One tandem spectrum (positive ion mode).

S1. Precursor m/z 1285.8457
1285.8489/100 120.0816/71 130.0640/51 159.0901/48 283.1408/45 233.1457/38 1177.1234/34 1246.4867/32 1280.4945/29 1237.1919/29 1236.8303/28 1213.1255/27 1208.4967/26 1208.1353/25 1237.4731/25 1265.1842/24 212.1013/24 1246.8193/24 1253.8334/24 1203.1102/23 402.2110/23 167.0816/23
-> Low-mass fragments fit 120.0816 C8H10N+. Often a marker: 120.0816 (phenylalanine immonium); isomers are possible. RT 389 s.

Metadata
Source: Solanum tuberosum
Instrument: maXis Impact
Study design: Metabolites of potato tubers were profiled by C18 LC-MS/MS in positive mode. Six potato types with white, red or purple flesh were compared after six processing methods (raw, baked, fried, chipped, microwaved, steamed), with three replicates each.
Flesh color: Purple
Strain: All Blue
Treatment: Microwaved
Method: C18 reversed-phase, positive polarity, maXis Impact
Material: potato tuber
Project: Potato Metabolites - C18-LC-MS/MS - Positive Polarity
Tags: Potato metabolites
